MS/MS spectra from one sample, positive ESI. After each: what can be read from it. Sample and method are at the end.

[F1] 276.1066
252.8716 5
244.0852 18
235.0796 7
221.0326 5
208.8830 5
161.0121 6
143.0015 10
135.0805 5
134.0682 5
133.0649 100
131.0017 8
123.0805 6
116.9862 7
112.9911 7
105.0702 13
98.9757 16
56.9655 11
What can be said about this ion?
Ranked ion formulas (unconfirmed): C11H18NO7+ 0.13. Fragments with one fitting formula: 105.0702 C8H9+. RT 5.9 min.

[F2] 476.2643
297.1329 30 C15H21O6+
279.1224 12 C15H19O5+
133.0649 100 C9H9O+
89.0603 6
69.9411 9
Annotation?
Best ion formula, uncertain: C26H38NO7+. Confidence 0.75. RT 5.9 min.

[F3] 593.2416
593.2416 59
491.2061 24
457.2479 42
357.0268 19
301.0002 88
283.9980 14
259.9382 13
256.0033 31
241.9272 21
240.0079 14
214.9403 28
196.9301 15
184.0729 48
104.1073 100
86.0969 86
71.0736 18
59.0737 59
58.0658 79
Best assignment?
Fragments with one fitting formula: 104.1073 C5H14NO+, 86.0969 C5H12N+, 58.0658 C3H8N+. RT 6.2 min.

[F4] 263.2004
263.2003 100 C17H27O2+ (precursor)
245.1881 19
193.1220 20 C12H17O2+ (loss of C5H10)
161.1323 19 C12H17+
161.0963 18 C11H13O+
147.1168 31 C11H15+
133.1012 49 C10H13+
121.1013 25 C9H13+
119.0857 62 C9H11+
107.0858 31 C8H11+
105.0702 54 C8H9+
95.0859 28 C7H11+
93.0703 73 C7H9+
91.0546 47 C7H7+
81.0704 45 C6H9+
79.0547 47 C6H7+
67.0549 41 C5H7+
55.0550 21 C4H7+
What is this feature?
A weak lead: FA 17:3;O, C17H28O3, [M+H-H2O]+. Confidence 0.69. RT 6.3 min.

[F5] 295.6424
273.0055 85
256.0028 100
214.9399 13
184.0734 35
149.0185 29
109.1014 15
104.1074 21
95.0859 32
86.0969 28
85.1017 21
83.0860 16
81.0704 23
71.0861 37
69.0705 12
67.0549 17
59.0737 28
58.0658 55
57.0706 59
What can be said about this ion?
Fragments with one fitting formula: 95.0859 C7H11+, 86.0969 C5H12N+, 85.1017 C6H13+, 83.0860 C6H11+, 81.0704 C6H9+, 71.0861 C5H11+, 69.0705 C5H9+, 67.0549 C5H7+, 58.0658 C3H8N+, 57.0706 C4H9+. RT 6.6 min.

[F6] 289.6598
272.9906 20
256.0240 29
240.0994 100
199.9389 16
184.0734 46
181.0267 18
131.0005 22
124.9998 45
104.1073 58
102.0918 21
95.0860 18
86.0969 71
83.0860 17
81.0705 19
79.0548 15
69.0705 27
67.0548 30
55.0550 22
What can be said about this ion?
Fragments with one fitting formula: 86.0969 C5H12N+, 83.0860 C6H11+, 81.0705 C6H9+, 79.0548 C6H7+, 69.0705 C5H9+, 67.0548 C5H7+, 55.0550 C4H7+. RT 6.7 min.

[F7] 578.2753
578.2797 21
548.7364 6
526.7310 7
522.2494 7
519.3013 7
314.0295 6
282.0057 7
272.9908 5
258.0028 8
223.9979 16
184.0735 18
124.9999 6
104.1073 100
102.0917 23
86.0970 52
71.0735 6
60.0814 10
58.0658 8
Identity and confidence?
Fragments with one fitting formula: 104.1073 C5H14NO+, 102.0917 C5H12NO+, 86.0970 C5H12N+, 60.0814 C3H10N+, 58.0658 C3H8N+. RT 6.8 min.

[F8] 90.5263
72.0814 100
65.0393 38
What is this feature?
No confident match or formula. RT 7.2 min.

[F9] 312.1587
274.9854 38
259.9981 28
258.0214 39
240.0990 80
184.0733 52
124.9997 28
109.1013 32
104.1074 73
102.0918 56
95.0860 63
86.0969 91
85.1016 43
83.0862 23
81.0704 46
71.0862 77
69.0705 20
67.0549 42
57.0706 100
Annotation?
Fragments with one fitting formula: 109.1013 C8H13+, 104.1074 C5H14NO+, 102.0918 C5H12NO+, 95.0860 C7H11+, 86.0969 C5H12N+, 85.1016 C6H13+, 83.0862 C6H11+, 81.0704 C6H9+, 71.0862 C5H11+, 69.0705 C5H9+, 67.0549 C5H7+, 57.0706 C4H9+. RT 7.2 min.

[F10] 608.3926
608.3925 10 C30H59NO9P+ (precursor)
184.0735 100 C5H15NO4P+
133.0652 8 C9H9O+
125.0001 21 C2H6O4P+
104.1074 14 C5H14NO+
86.0969 34 C5H12N+
60.0815 7 C3H10N+
Annotation?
A weak lead: PC 22:1;O, C30H58NO9P, [M+H]+. Confidence 0.80. RT 7.5 min.

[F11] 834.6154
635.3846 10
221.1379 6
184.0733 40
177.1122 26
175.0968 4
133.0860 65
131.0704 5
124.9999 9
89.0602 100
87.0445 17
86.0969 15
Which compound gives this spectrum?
Fragments with one fitting formula: 131.0704 C6H11O3+, 89.0602 C4H9O2+, 87.0445 C4H7O2+, 86.0969 C5H12N+. RT 7.6 min.

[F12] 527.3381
147.0804 5 C10H11O+
133.1013 100 C10H13+
105.0702 22 C8H9+
91.0547 44 C7H7+
Annotation?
Best ion formula, uncertain: C32H47O6+. Confidence 0.78. RT 8.8 min.

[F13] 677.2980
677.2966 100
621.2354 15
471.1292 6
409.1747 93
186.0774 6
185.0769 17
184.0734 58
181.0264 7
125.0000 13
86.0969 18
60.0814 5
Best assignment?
Neutral losses: C4H8 to 621.2354. Fragments with one fitting formula: 86.0969 C5H12N+, 60.0814 C3H10N+. RT 9.0 min.

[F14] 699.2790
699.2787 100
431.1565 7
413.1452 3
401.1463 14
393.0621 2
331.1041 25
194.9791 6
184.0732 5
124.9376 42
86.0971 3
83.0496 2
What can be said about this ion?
Fragments with one fitting formula: 86.0971 C5H12N+, 83.0496 C5H7O+. RT 9.0 min.

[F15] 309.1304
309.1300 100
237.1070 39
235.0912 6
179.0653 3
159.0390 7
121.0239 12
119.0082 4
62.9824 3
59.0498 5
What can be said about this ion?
Composition C14H22NaO6+; not identified further. Another ion of the same compound would help confirm this. RT 10.4 min.

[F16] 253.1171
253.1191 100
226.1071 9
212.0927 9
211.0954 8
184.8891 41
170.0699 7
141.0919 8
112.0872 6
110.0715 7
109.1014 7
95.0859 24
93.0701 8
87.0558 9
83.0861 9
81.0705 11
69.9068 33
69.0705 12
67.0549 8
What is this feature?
Neutral losses: HCN to 226.1071. Fragments with one fitting formula: 141.0919 C8H13O2+, 112.0872 C5H10N3+, 110.0715 C5H8N3+, 109.1014 C8H13+, 95.0859 C7H11+, 93.0701 C7H9+, 87.0558 C3H7N2O+, 83.0861 C6H11+, 81.0705 C6H9+, 69.0705 C5H9+, 67.0549 C5H7+. RT 10.5 min.

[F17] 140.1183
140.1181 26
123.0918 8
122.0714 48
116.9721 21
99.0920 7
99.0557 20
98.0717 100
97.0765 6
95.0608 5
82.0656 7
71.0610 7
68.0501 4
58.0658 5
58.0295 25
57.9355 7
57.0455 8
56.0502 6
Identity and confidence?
Composition C7H14N3+; not identified further. RT 12.0 min.

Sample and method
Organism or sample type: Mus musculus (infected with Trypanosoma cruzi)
Acquired on: Q Exactive
Latitude and longitude as deposited: 35.19 N, 97.44 W
Method: polar C18, positive mode, Q Exactive
Health: acute Chagas disease
Treatment: vehicle
Extract: methanol (100%)
Material: blood plasma
Project: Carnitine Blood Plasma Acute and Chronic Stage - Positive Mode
